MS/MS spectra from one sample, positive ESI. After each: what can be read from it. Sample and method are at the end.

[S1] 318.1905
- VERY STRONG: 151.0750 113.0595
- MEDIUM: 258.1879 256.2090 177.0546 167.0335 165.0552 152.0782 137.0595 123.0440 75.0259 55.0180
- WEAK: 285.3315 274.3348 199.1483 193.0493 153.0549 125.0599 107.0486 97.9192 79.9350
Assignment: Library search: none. Formula: undetermined. Fragments with one fitting formula: 55.0180 C3H3O+. RT = 10.5 min

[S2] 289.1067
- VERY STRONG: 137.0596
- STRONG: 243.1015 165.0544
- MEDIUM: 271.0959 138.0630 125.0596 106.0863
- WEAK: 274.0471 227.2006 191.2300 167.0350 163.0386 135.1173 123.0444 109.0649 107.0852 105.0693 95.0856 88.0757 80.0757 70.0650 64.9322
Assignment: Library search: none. Formula: undetermined. Fragments with one fitting formula: 106.0863 C4H12NO2+. RT = 10.5 min

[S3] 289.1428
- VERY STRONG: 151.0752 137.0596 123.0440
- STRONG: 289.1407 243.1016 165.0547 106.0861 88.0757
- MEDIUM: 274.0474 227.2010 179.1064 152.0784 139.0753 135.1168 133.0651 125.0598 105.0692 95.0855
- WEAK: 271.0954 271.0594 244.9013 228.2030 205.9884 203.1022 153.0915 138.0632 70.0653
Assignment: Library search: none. Formula: undetermined. Fragments with one fitting formula: 106.0861 C4H12NO2+, 88.0757 C4H10NO+. RT = 10.6 min

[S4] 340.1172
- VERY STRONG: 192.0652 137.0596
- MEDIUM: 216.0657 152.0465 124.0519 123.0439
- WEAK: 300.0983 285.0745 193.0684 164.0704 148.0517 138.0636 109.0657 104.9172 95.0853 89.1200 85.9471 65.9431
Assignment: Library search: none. Formula: undetermined. RT = 10.6 min

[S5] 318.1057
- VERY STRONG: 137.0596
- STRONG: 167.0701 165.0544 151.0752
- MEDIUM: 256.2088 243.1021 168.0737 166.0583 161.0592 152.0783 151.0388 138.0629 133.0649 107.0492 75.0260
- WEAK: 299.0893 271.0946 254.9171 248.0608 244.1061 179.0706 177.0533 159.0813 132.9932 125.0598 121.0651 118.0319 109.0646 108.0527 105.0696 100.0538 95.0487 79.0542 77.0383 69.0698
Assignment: Ion formula probably C17H17O6+. The selected precursor is its M+1 isotope peak. RT = 10.6 min

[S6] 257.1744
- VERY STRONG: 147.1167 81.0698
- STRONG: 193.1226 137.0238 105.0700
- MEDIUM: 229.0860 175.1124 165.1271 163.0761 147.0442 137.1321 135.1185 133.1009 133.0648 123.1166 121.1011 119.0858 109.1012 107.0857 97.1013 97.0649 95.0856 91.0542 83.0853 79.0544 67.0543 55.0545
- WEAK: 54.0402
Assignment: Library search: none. Formula: undetermined. Fragments with one fitting formula: 135.1185 C10H15+, 97.1013 C7H13+, 83.0853 C6H11+, 55.0545 C4H7+. RT = 10.6 min

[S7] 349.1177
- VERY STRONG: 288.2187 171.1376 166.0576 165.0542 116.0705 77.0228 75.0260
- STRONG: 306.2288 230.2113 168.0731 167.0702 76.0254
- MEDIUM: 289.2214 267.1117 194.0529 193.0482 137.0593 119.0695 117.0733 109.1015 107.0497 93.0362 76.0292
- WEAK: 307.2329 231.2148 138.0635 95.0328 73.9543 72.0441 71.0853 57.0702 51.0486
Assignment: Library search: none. Formula: undetermined. Fragments with one fitting formula: 119.0695 C5H11O3+, 116.0705 C5H10NO2+, 109.1015 C8H13+, 77.0228 C2H5O3+. RT = 10.6 min

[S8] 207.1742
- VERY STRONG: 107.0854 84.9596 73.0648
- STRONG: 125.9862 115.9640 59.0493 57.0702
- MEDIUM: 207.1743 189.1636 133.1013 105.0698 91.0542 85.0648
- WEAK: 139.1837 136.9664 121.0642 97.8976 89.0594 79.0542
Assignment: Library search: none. Formula: undetermined. Fragments with one fitting formula: 59.0493 C3H7O+, 57.0702 C4H9+. RT = 10.7 min

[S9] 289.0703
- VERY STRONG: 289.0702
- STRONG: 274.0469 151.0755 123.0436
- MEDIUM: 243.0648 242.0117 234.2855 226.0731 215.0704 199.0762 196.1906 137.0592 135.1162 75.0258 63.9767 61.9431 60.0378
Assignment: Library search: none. Formula: undetermined. RT = 10.7 min

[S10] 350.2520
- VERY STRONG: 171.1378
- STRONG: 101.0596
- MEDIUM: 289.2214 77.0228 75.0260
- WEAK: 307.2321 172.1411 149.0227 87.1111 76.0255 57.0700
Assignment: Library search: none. Formula: undetermined. Fragments with one fitting formula: 77.0228 C2H5O3+. RT = 10.9 min

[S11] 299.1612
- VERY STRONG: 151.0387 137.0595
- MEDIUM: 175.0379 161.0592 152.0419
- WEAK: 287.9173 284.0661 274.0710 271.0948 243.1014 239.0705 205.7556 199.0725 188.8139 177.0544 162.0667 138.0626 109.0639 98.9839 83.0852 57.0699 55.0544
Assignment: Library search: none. Formula: undetermined. RT = 10.9 min

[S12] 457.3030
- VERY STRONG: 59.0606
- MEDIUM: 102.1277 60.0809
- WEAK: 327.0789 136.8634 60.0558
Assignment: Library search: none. Formula: undetermined. Fragments with one fitting formula: 102.1277 C6H16N+, 60.0809 C3H10N+, 59.0606 C2H7N2+. RT = 10.9 min

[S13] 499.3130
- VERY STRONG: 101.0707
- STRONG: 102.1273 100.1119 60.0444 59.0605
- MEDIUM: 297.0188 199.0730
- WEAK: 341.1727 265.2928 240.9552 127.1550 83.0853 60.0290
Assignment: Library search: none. Formula: undetermined. Fragments with one fitting formula: 102.1273 C6H16N+, 101.0707 C4H9N2O+, 100.1119 C6H14N+, 60.0444 C2H6NO+, 59.0605 C2H7N2+. RT = 11.0 min

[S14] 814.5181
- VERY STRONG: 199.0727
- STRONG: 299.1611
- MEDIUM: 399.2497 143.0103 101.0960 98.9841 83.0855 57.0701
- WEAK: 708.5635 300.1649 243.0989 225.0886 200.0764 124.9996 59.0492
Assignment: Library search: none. Formula: undetermined. Fragments with one fitting formula: 83.0855 C6H11+, 57.0701 C4H9+. RT = 11.0 min

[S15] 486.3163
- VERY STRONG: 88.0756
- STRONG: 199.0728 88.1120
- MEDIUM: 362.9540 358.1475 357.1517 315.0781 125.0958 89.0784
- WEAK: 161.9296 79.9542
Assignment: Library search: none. Formula: undetermined. Fragments with one fitting formula: 88.1120 C5H14N+, 88.0756 C4H10NO+. RT = 11.0 min

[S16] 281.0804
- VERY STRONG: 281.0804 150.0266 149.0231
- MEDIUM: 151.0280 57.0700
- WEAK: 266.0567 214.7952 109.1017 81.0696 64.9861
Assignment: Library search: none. Formula: undetermined. Fragments with one fitting formula: 57.0700 C4H9+. RT = 11.1 min

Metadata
The study covers: Bacteria, Fungi
Mass spectrometer: Q Exactive Plus
Study design: Thirty wood species were naturally inoculated, wetted and held at high humidity to study how wood extractive chemistry relates to microbial growth. Wood shavings and surface swab extracts were profiled by reverse phase LC-MS/MS.
Material: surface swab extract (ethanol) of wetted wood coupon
Extract: ethanol swab extract
Method: reverse phase LC-MS/MS, Q Exactive Plus
Title: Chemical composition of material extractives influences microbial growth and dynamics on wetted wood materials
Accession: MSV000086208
